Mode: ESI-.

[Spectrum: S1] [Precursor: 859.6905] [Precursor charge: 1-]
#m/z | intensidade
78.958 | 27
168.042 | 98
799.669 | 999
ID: Ion C48H96N2O8P-, likely [M+HCOO]- of C47H95N2O6P; structure open. Eluted at 12.3 min. CE 25.
Peak assignments: 799.669 C46H92N2O6P- (C2H4O2 lost); 168.042 C4H11NO4P-

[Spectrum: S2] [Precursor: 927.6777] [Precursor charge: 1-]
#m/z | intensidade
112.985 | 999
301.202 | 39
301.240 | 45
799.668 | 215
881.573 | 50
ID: Tentative composition C49H97N2NaO10P-. This ion alone may not settle the call. Eluted at 12.3 min. CE 25.
Peak assignments: 112.985 C2H2NaO4-

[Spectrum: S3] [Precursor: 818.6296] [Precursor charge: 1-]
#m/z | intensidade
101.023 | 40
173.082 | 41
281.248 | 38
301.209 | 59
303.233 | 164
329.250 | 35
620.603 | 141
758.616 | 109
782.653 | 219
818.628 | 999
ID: Tentative composition C45H89NO9P-. This scan alone may not settle the call. Eluted at 12.3 min. CE 25.
Peak assignments: 818.628 precursor; 303.233 C20H31O2-; 281.248 C18H33O2-; 173.082 C8H13O4-

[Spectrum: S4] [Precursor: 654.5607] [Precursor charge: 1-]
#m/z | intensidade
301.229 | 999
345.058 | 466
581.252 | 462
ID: Probably Cer 40:2;O2, C40H77NO3, as [M+Cl]-. This ion alone may not settle the call. Eluted at 12.4 min. CE 25.
Peak assignments: 301.229 C18H34ClO-

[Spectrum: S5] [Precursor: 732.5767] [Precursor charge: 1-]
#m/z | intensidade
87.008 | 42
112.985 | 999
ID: Tentatively the lipid Cer 40:2;O2 (C40H77NO3, [M+CF3COO]-). This ion alone may not settle the call. Eluted at 12.4 min. CE 25.
Peak assignments: 112.985 C2F3O2-; 87.008 C3H3O3-

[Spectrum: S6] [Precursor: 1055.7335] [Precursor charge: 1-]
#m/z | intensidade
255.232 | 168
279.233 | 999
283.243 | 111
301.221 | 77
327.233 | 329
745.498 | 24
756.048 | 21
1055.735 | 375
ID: Ion C62H104O11P-, likely [M-H]- of C62H105O11P; structure open. Eluted at 12.5 min. CE 25.
Peak assignments: 1055.735 precursor; 327.233 C22H31O2-; 283.243 C21H31-; 279.233 C18H31O2-; 255.232 C16H31O2-
Ranked candidates for C62H105O11P [M-H]-: CCC=CCC=CCC=CCC=CCC=CCC=CCCC(=O)OC(COC(=O)CCCCCCCC=CCC=CCCCCC)COP(=O)(O)OCC(CO)OC(=O)CCCCCCCCCCCCCCC: 0.23; CCC=CCC=CCC=CCC=CCC=CCC=CCCC(=O)OC(COC(=O)CCCCCCCCCCCCCCC)COP(=O)(O)OCC(CO)OC(=O)CCCCCCCC=CCC=CCCCCC: 0.19; CCC=CCC=CCC=CCC=CCC=CCC=CCCC(=O)OCC(COP(=O)(O)OCC(CO)OC(=O)CCCCCCCCCCCCCCC)OC(=O)CCCCCCCC=CCC=CCCCCC: 0.10; none of these: 0.48

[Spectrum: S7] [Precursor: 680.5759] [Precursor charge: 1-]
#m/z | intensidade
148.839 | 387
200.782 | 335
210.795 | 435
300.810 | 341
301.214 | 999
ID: Likely inorganic or metal-containing ion. Eluted at 12.5 min. CE 25.

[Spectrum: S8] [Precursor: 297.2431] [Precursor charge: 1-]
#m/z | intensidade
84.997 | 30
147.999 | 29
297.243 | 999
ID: Composition C18H33O3-; not identified further. This scan alone may not settle the call. Eluted at 12.5 min. CE 25.

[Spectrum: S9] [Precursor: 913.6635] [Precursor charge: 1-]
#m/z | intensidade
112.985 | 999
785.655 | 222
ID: Tentative composition C48H95N2NaO10P-. This ion alone may not settle the call. Eluted at 12.6 min. CE 25.
Peak assignments: 785.655 C45H90N2O6P-; 112.985 C2H2NaO4-

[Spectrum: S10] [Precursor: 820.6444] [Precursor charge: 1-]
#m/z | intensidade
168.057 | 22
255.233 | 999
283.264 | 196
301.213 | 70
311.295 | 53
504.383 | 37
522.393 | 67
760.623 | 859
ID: Tentatively the lipid PC O-36:0 (C44H90NO7P, [M+HCOO]-). Eluted at 12.6 min. CE 25.
Peak assignments: 760.623 C43H87NO7P- (C2H4O2 lost); 522.393 C27H57NO6P-; 311.295 C20H39O2-; 283.264 C18H35O2-; 255.233 C16H31O2-

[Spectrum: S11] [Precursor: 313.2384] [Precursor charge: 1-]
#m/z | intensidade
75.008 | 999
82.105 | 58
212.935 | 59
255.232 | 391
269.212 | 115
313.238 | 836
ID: Ion C18H33O4-, likely [M-H]- of C18H34O4; structure open. Eluted at 12.6 min. CE 25.

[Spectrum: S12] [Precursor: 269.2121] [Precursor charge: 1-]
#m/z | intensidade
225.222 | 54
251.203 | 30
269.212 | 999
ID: Composition C16H29O3-; not identified further. This scan alone may not settle the call. Eluted at 12.7 min. CE 25.
Peak assignments: 269.212 precursor; 225.222 C15H29O- (CO2 lost)

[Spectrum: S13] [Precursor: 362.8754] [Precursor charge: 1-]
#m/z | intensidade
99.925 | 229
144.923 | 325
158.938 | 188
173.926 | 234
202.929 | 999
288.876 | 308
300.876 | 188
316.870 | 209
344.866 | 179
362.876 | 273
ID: Likely inorganic or metal-containing ion. Eluted at 12.7 min. CE 25.

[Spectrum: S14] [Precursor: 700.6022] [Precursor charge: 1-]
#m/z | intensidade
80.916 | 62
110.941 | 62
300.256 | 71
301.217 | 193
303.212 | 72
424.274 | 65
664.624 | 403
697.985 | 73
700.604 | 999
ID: Formula candidates: C42H83ClNO4-, score 0.34. Mass differences fit HCl to 664.624. Eluted at 12.7 min. CE 25.

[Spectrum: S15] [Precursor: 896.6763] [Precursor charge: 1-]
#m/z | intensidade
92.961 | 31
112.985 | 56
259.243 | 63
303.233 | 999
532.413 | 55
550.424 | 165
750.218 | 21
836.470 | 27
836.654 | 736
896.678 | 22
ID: Probably PC O-42:4, C50H94NO7P, as [M+HCOO]-. Eluted at 12.7 min. CE 25.
Peak assignments: 896.678 precursor; 836.654 C49H91NO7P- (C2H4O2 lost); 550.424 C29H61NO6P-; 532.413 C29H59NO5P-; 303.233 C20H31O2-; 259.243 C19H31-

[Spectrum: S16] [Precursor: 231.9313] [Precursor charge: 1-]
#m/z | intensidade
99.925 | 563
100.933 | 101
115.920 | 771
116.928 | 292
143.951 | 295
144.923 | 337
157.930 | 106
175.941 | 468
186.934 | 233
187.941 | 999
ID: Likely inorganic or metal-containing ion. Eluted at 12.7 min. CE 25.

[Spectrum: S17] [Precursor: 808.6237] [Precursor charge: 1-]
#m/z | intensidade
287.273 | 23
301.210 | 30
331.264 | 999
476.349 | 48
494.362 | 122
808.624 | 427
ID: Tentatively the lipid PE O-42:4 (C47H88NO7P, [M-H]-). Eluted at 12.7 min. CE 25.
Peak assignments: 808.624 precursor; 494.362 C25H53NO6P-; 331.264 C22H35O2-

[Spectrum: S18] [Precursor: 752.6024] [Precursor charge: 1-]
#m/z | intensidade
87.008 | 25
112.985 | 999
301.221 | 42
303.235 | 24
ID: Tentative composition C42H83NNaO8-. This ion alone may not settle the call. Eluted at 12.8 min. CE 25.
Peak assignments: 112.985 C2H2NaO4-

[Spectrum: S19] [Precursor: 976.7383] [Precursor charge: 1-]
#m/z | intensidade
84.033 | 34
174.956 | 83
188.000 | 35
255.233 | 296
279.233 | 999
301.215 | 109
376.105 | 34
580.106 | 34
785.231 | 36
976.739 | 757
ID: Ion C57H103NO9P-, likely [M-H]- of C57H104NO9P; structure open. Eluted at 12.8 min. CE 25.
Peak assignments: 976.739 precursor; 279.233 C18H31O2-; 255.233 C16H31O2-
Ranked candidates for C57H104NO9P [M-H]-: CCCCCC=CCC=CCCCCCCCC(=O)NCCOP(=O)(O)OCC(COC(=O)CCCCCCCCCCCCCCC)OC(=O)CCCCCCCC=CCC=CCCCCC: 0.17; CCCCCC=CCC=CCCCCCCCC(=O)NCCOP(=O)(O)OCC(COC(=O)CCCCCCCC=CCC=CCCCCC)OC(=O)CCCCCCCCCCCCCCC: 0.06; CCCCCC=CCC=CCCCCCCCC(=O)OCC(COP(=O)(O)OCCNC(=O)CCCCCCCCCCCCCCC)OC(=O)CCCCCCCC=CCC=CCCCCC: 0.04; CCCC=CCC=CCCCCCCCC(=O)OC(COC(=O)CCCCCCCC=CCC=CCCCCC)COP(=O)(O)OCCNC(=O)CCCCCCCCCCCCCCCCC: 0.03; CCCCCC=CCC=CCCCCCCCC(=O)NCCOP(=O)(O)OCC(COC(=O)CCCCCCCCCCCCCCC)OC(=O)CCCCCCCC=CC=CCCCCCC: 0.03; none of these: 0.67

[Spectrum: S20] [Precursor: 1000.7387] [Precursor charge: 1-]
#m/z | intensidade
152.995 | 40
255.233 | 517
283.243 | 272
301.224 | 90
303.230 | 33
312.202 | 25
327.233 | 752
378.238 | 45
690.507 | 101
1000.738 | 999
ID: Tentatively CCC=CCC=CCC=CCC=CCC=CCC=CCCC(=O)OC(COC(=O)CCCCCCCCCCCCCCC)COP(=O)(O)OCCNC(=O)CCCCCCCCCCCCCCC or a related isomer (C59H104NO9P, [M-H]-). Eluted at 12.8 min. CE 25.
Peak assignments: 1000.738 precursor; 690.507 C37H73NO8P-; 327.233 C22H31O2-; 283.243 C21H31-; 255.233 C16H31O2-
Ranked candidates for C59H104NO9P [M-H]-: CCC=CCC=CCC=CCC=CCC=CCC=CCCC(=O)OC(COC(=O)CCCCCCCCCCCCCCC)COP(=O)(O)OCCNC(=O)CCCCCCCCCCCCCCC: 0.56; CCC=CCC=CCC=CCC=CCC=CCC=CCCC(=O)OCC(COP(=O)(O)OCCNC(=O)CCCCCCCCCCCCCCC)OC(=O)CCCCCCCCCCCCCCC: 0.17; none of these: 0.27

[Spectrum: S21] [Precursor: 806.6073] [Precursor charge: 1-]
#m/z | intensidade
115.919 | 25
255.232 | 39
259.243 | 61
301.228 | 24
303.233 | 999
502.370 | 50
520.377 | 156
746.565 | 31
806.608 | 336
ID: Tentative composition C47H85NO7P-. Eluted at 12.9 min. CE 25.
Peak assignments: 806.608 precursor; 520.377 C27H55NO6P-; 303.233 C20H31O2-; 259.243 C19H31-

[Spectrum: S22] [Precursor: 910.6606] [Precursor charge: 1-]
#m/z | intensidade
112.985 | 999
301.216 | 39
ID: Tentative composition C49H93NNaO12-. This ion alone may not settle the call. Eluted at 12.9 min. CE 25.
Peak assignments: 112.985 C2H2NaO4-

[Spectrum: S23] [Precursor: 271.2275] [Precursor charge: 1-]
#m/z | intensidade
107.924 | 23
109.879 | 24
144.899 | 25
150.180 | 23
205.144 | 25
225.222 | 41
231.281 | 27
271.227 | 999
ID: Composition C16H31O3-; not identified further. This scan alone may not settle the call. Eluted at 12.9 min. CE 25.

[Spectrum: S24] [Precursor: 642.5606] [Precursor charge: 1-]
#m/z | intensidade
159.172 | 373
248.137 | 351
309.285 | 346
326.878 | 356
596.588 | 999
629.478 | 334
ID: Tentative composition C39H77ClNO3-. This ion alone may not settle the call. Much of the strong signal is not assigned to this ion. Eluted at 12.9 min. CE 25.

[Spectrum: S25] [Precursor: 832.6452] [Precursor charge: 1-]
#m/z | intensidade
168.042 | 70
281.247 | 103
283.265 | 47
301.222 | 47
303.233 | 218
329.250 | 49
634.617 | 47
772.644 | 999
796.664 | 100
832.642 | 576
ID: Tentative composition C47H91ClNO8-. This ion alone may not settle the call. Eluted at 12.9 min. CE 25.

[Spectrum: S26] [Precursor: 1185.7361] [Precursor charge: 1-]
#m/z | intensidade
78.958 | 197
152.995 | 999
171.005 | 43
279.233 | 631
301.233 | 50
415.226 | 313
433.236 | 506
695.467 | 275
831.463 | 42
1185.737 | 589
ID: Ion C63H111O16P2-, likely [M-H]- of C63H112O16P2; structure open. Eluted at 12.9 min. CE 25.
Peak assignments: 1185.737 precursor; 433.236 C21H38O7P-; 415.226 C21H36O6P-; 279.233 C18H31O2-; 152.995 C3H6O5P-
Ranked candidates for C63H112O16P2 [M-H]-: CCCCCC=CCC=CCCCCCCCC(=O)OCC(O)COP(=O)(O)OCC(O)COP(=O)(O)OCC(COC(=O)CCCCCCCC=CCC=CCCCCC)OC(=O)CCCCCCCC=CCC=CCCCCC: 0.43; 1,2,2'-trilinoleoyl-,1'-monolysocardiolipin, CCCCCC=CCC=CCCCCCCCC(=O)OCC(COP(=O)(O)OCC(O)COP(=O)(O)OCC(CO)OC(=O)CCCCCCCC=CCC=CCCCCC)OC(=O)CCCCCCCC=CCC=CCCCCC: 0.15; none of these: 0.42

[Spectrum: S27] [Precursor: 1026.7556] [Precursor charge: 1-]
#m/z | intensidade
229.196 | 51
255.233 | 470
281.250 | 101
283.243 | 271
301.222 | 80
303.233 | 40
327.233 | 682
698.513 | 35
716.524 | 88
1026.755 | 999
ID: Ion C61H105NO9P-, likely [M-H]- of C61H106NO9P; structure open. Eluted at 12.9 min. CE 25.
Peak assignments: 1026.755 precursor; 698.513 C39H73NO7P-; 327.233 C22H31O2-; 303.233 C20H31O2-; 283.243 C21H31-; 255.233 C16H31O2-; 229.196 C17H25-
Ranked candidates for C61H106NO9P [M-H]-: CCC=CCC=CCC=CCC=CCC=CCC=CCCC(=O)OC(COC(=O)CCCCCCCCCCCCCCC)COP(=O)(O)OCCNC(=O)CCCCCCCCCC=CCCCCCC: 0.30; CCC=CCC=CCC=CCC=CCC=CCC=CCCC(=O)OCC(COP(=O)(O)OCCNC(=O)CCCCCCCCCC=CCCCCCC)OC(=O)CCCCCCCCCCCCCCC: 0.08; CCC=CCC=CCC=CCC=CCC=CCC=CCCC(=O)OCC(COP(=O)(O)OCCNC(=O)CCCCCCCCCCCCCCC)OC(=O)CCCCCCCC=CCCCCCCCC: 0.06; CCC=CCC=CCC=CCC=CCC=CCC=CCCC(=O)OC(COC(=O)CCCCCCCC=CCCCCCCCC)COP(=O)(O)OCCNC(=O)CCCCCCCCCCCCCCC: 0.06; none of these: 0.50

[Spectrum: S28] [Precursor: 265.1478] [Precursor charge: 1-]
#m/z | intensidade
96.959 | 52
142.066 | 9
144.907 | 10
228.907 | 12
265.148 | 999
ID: Tentative composition C12H25O4S-. Eluted at 12.9 min. CE 25.

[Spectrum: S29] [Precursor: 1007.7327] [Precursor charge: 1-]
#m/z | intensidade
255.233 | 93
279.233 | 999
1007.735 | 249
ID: Ion C58H104O11P-, likely [M-H]- of C58H105O11P; structure open. Likely class: Glycerophospholipids. Eluted at 12.9 min. CE 25.
Peak assignments: 1007.735 precursor; 279.233 C18H31O2-; 255.233 C16H31O2-
Ranked candidates for C58H105O11P [M-H]-: CCCCCC=CCC=CCCCCCCCC(=O)OC(CO)COP(=O)(O)OCC(COC(=O)CCCCCCCCCCCCCCC)OC(=O)CCCCCCCC=CCC=CCCCCC: 0.12; CCCCCC=CCC=CCCCCCCCC(=O)OCC(COP(=O)(O)OCC(CO)OC(=O)CCCCCCCCCCCCCCC)OC(=O)CCCCCCCC=CCC=CCCCCC: 0.11; CCCCC=CCCCCCCCC(=O)OCC(COP(=O)(O)OCC(CO)OC(=O)CCCCCCCC=CCC=CCCCCC)OC(=O)CCCCCCCCCC=CCCCCCCCC: 0.05; none of these: 0.72

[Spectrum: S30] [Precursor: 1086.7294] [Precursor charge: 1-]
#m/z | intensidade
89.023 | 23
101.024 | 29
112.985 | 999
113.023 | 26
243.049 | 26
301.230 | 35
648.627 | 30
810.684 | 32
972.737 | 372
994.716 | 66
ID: Tentative composition C56H105NNaO17-. This ion alone may not settle the call. Eluted at 13.0 min. CE 25.
Peak assignments: 972.737 C54H102NO13-; 112.985 C2H2NaO4-

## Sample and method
Species: Mus musculus
Acquired on: Thermo Q Exactive Plus Orbitrap
Method: negative mode, reversed phase C18
Treatment: 24 h fasting, no NAC
Genotype: wild type
Material: liver
Sample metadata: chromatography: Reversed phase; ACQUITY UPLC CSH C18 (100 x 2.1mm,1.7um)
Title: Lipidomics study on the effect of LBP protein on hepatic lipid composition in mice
